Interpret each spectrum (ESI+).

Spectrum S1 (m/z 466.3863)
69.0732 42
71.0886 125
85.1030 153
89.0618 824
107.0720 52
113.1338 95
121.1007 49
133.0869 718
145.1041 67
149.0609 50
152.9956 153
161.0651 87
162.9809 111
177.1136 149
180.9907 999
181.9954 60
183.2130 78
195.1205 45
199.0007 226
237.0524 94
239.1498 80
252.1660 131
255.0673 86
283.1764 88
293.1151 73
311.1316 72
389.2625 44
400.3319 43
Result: Small ions: 113.1338 C8H17+, 85.1030 C6H13+. Formula: undetermined. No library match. Observed at 7.5 min.

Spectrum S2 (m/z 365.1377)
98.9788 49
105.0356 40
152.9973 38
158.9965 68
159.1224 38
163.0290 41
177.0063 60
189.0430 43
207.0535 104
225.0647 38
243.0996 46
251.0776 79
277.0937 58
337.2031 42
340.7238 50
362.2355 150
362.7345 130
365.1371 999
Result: Best ion formula, uncertain: C20H22NaO5+. A better scan would help confirm this. Observed at 7.6 min.

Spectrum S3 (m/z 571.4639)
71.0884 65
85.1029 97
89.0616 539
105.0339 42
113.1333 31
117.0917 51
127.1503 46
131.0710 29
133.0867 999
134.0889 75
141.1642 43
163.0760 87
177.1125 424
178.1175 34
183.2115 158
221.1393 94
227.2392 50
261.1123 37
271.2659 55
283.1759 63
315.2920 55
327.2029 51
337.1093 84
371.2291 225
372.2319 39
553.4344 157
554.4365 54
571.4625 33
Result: Small ions: 89.0616 C4H9O2+, 85.1029 C6H13+. Formula: undetermined. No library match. Observed at 7.6 min.

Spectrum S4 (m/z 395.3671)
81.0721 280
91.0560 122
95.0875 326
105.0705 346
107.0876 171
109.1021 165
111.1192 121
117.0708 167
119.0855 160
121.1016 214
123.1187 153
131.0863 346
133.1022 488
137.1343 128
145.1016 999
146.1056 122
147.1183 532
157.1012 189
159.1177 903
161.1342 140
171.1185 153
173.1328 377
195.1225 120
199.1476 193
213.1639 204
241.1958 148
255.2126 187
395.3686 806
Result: C29H47+; most likely C29H50O2 as [M+H-2H2O]+. No structure assigned. Class: Steroids and steroid derivatives. Observed at 7.8 min.

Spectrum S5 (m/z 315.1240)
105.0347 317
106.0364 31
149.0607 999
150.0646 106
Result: [M+H]+ of C18H18O5; probably Diethylene glycol dibenzoate, O=C(OCCOCCOC(=O)c1ccccc1)c1ccccc1 or a near isomer. Observed at 7.8 min.
Structure candidates for C18H18O5 [M+H]+, most likely first: Diethylene glycol dibenzoate, O=C(OCCOCCOC(=O)c1ccccc1)c1ccccc1, p=0.42 | something else, p=0.58

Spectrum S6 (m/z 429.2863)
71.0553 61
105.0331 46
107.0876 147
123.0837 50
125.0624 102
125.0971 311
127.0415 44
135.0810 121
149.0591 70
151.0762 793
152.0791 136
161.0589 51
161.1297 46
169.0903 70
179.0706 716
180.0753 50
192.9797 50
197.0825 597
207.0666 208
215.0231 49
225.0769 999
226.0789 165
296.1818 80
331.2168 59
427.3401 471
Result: C23H41O7+; most likely C23H40O7 as [M+H]+. No structure assigned. A better scan would help confirm this. Observed at 7.9 min.

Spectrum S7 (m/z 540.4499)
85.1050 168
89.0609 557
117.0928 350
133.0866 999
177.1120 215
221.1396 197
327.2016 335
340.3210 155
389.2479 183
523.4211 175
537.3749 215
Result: Precursor loses NH3 to 523.4211. Tentatively CCCCCCCCCCCCCCOCCOCCOCCOCCOCCOCCOCCO or a related isomer (C28H58O8, [M+NH4]+). A better scan would help confirm this. Observed at 7.9 min.
Structure candidates for C28H58O8 [M+NH4]+, most likely first: CCCCCCCCCCCCCCOCCOCCOCCOCCOCCOCCOCCO, p=0.59 | something else, p=0.41

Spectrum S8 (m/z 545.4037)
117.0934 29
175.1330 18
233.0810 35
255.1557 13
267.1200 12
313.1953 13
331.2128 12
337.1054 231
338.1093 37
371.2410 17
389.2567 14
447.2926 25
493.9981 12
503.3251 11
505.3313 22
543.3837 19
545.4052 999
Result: Best ion formula, uncertain: C28H58NaO8+. This ion alone may not settle the call. Observed at 7.9 min.

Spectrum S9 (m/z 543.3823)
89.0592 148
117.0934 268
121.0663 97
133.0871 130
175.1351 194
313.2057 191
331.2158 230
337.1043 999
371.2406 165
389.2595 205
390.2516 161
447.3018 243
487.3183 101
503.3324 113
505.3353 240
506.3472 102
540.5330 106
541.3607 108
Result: Precursor loses C4H8 to 487.3183. Small ions: 89.0592 C4H9O2+. Formula: undetermined. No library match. Observed at 7.9 min.

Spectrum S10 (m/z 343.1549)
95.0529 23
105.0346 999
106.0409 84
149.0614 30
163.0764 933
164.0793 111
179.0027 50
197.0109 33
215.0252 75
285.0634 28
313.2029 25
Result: Tentatively Di(propylene glycol) dibenzoate, CC(COCC(C)OC(=O)c1ccccc1)OC(=O)c1ccccc1 (C20H22O5, [M+H]+). Class: Benzene and substituted derivatives. Observed at 7.9 min.
Structure candidates for C20H22O5 [M+H]+, most likely first: Di(propylene glycol) dibenzoate, CC(COCC(C)OC(=O)c1ccccc1)OC(=O)c1ccccc1, p=0.60 | 2-(2-benzoyloxypropoxy)propyl benzoate, CC(COC(=O)c1ccccc1)OCC(C)OC(=O)c1ccccc1, p=0.11 | 3-(3-benzoyloxypropoxy)propyl benzoate, O=C(OCCCOCCCOC(=O)c1ccccc1)c1ccccc1, p=0.10 | 2-(1-benzoyloxypropan-2-yloxy)propyl benzoate, CC(COC(=O)c1ccccc1)OC(C)COC(=O)c1ccccc1, p=0.09 | something else, p=0.10

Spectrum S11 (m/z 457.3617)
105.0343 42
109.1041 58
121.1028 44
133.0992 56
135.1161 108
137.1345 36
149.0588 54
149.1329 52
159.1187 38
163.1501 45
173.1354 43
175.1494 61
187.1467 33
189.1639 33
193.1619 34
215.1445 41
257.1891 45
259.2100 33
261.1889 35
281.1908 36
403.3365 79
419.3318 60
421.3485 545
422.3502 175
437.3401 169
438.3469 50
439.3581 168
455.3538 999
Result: Best ion formula, uncertain: C30H47O3+. What was isolated is the M+2 isotope of that ion. Observed at 8.1 min.

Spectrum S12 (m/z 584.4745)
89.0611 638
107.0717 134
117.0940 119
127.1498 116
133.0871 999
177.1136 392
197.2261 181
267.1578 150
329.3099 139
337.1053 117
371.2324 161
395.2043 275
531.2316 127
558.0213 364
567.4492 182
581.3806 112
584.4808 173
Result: Precursor loses NH3 to 567.4492. Tentatively CCCCCCCCCCCCCCOCCOCCOCCOCCOCCOCCOCCOCCO or a related isomer (C30H62O9, [M+NH4]+). A better scan would help confirm this. Observed at 8.1 min.
Structure candidates for C30H62O9 [M+NH4]+, most likely first: CCCCCCCCCCCCCCOCCOCCOCCOCCOCCOCCOCCOCCO, p=0.53 | something else, p=0.47

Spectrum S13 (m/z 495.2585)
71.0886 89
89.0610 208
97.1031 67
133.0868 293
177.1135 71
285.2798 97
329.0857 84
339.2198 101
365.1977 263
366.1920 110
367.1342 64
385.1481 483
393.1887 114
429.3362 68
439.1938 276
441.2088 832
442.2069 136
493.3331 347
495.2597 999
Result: Precursor loses C4H8 to 439.1938. Small ions: 97.1031 C7H13+, 89.0610 C4H9O2+. Formula: undetermined. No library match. Observed at 8.1 min.

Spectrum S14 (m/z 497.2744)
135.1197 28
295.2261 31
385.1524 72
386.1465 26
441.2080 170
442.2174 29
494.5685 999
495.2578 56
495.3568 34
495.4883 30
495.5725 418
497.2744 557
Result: Precursor loses C4H8 to 441.2080. Best ion formula, uncertain: C24H41N4O5S+. A better scan would help confirm this. Some main peaks are unassigned, so the spectrum may be mixed. Observed at 8.2 min.

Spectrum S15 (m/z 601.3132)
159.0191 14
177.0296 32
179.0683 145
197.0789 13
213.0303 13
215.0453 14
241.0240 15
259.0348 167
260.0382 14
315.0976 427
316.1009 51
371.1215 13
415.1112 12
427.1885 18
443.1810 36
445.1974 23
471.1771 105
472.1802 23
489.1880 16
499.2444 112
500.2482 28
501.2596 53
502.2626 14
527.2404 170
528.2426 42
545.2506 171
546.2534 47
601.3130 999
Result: Precursor loses C4H8 to 545.2506. C28H51NaO10P+; most likely C28H51O10P as [M+Na]+. No structure assigned. A better scan would help confirm this. Observed at 8.2 min.

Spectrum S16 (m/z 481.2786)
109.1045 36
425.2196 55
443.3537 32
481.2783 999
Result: Precursor loses C4H8 to 425.2196. Composition C24H42NaO8+; not identified further. This ion alone may not settle the call. Observed at 8.2 min.

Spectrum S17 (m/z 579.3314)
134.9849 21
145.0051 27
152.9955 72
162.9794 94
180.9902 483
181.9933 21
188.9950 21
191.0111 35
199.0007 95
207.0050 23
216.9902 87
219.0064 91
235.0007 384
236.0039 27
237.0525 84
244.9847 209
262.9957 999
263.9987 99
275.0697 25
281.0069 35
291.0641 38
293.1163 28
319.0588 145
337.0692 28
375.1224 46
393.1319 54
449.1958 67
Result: C28H52O10P+; most likely C28H51O10P as [M+H]+. No structure assigned. A better scan would help confirm this. Observed at 8.3 min.
Structure candidates for C28H51O10P [M+H]+, most likely first: CCCCOC(=O)CC(C(=O)OCCCC)P(=O)(OCCCC)C(CC(=O)OCCCC)C(=O)OCCCC (in silico), p=0.13 | something else, p=0.87

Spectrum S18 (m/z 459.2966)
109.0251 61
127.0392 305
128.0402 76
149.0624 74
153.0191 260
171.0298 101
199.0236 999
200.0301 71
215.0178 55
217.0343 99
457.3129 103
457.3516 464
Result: C24H43O8+; most likely C24H42O8 as [M+H]+. No structure assigned. Class: Carboxylic acids and derivatives. A better scan would help confirm this. Observed at 8.3 min.
Structure candidates for C24H42O8 [M+H]+, most likely first: tetrabutyl butane-1,2,3,4-tetracarboxylate, CCCCOC(=O)CC(C(=O)OCCCC)C(CC(=O)OCCCC)C(=O)OCCCC, p=0.30 | tetrakis(2-methylpropyl) butane-1,2,3,4-tetracarboxylate, CC(C)COC(=O)CC(C(=O)OCC(C)C)C(CC(=O)OCC(C)C)C(=O)OCC(C)C, p=0.10 | tetrabutan-2-yl butane-1,2,3,4-tetracarboxylate, CCC(C)OC(=O)CC(C(=O)OC(C)CC)C(CC(=O)OC(C)CC)C(=O)OC(C)CC, p=0.04 | tetratert-butyl butane-1,2,3,4-tetracarboxylate, CC(C)(C)OC(=O)CC(C(=O)OC(C)(C)C)C(CC(=O)OC(C)(C)C)C(=O)OC(C)(C)C, p=0.03 | something else, p=0.53

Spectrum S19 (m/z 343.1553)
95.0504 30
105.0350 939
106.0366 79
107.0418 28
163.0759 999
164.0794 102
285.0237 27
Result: Tentatively Di(propylene glycol) dibenzoate, CC(COCC(C)OC(=O)c1ccccc1)OC(=O)c1ccccc1 (C20H22O5, [M+H]+). Class: Benzene and substituted derivatives. Observed at 8.3 min.
Structure candidates for C20H22O5 [M+H]+, most likely first: Di(propylene glycol) dibenzoate, CC(COCC(C)OC(=O)c1ccccc1)OC(=O)c1ccccc1, p=0.61 | 2-(2-benzoyloxypropoxy)propyl benzoate, CC(COC(=O)c1ccccc1)OCC(C)OC(=O)c1ccccc1, p=0.11 | 3-(3-benzoyloxypropoxy)propyl benzoate, O=C(OCCCOCCCOC(=O)c1ccccc1)c1ccccc1, p=0.10 | 2-(1-benzoyloxypropan-2-yloxy)propyl benzoate, CC(COC(=O)c1ccccc1)OC(C)COC(=O)c1ccccc1, p=0.09 | something else, p=0.09

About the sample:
Species: Homo sapiens
Mass spectrometer: maXis
Preparation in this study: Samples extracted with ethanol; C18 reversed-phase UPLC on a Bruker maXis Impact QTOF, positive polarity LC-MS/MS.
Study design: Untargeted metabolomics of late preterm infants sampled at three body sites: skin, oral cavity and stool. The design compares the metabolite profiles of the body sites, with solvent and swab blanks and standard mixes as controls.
Sample: clinical group: healthy late preterm infant; material: oral cavity swab; method: C18 RP-UPLC maXis Impact positive mode
Keywords: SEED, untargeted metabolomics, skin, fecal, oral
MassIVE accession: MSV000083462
